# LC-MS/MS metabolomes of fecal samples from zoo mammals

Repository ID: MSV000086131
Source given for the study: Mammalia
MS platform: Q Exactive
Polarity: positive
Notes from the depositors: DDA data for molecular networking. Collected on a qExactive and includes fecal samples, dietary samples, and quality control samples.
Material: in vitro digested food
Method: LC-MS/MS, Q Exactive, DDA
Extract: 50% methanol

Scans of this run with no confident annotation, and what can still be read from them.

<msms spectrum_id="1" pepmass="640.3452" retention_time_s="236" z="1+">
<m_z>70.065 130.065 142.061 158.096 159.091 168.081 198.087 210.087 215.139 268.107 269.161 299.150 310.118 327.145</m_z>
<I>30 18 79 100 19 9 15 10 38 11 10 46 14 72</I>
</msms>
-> Tentative composition C29H55NO12P+. The call may need more than this one scan.
Peaks: 299.150 C15H23O6+; 168.081 C12H10N+; 158.096 C11H12N+; 130.065 C9H8N+; 70.065 C4H8N+
Possible structures for C29H54NO12P [M+H]+ (probability): CCCCCC=CCC=CCCCCCCCC(=O)OCC(O)COP(=O)(O)OCCNCC1(O)OCC(O)C(O)C1O, p=15%; CCCCCC=CCC=CCCCCCCCC(=O)OC(CO)COP(=O)(O)OCCNCC1(O)OCC(O)C(O)C1O, p=13%; Hexosyl LPE 18:2, CCCCCC=CCC=CCCCCCCCC(=O)OC(CO)COP(=O)(O)OCCNC1OC(CO)C(O)C(O)C1O, p=4%; none of these, p=68%

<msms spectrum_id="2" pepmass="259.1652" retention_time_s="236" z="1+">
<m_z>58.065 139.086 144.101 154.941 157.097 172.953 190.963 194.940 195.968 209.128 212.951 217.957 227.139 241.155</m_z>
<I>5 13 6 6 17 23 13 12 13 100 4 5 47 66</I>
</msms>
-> Ion C12H23N2O4+, likely [M+H]+ of C12H22N2O4; structure open. Class: Carboxylic acids and derivatives.
Peaks: 241.155 C12H21N2O3+ loss of H2O; 227.139 C11H19N2O3+ loss of CH4O; 209.128 C11H17N2O2+ loss of CH6O2; 157.097 C7H13N2O2+; 144.101 C7H14NO2+; 139.086 C7H11N2O+; 58.065 C3H8N+

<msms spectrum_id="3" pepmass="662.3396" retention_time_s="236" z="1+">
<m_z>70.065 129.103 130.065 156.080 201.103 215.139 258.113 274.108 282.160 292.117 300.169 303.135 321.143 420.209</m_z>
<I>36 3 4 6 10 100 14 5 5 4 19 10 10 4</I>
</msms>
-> Ion C32H48N5O10+, likely [M+H]+ of C32H47N5O10; structure open.
Peaks: 420.209 C16H30N5O8+; 321.143 C14H19N5O4+•; 282.160 C17H20N3O+; 258.113 C15H16NO3+; 215.139 C10H19N2O3+; 201.103 C12H13N2O+; 156.080 C11H10N+; 70.065 C4H8N+
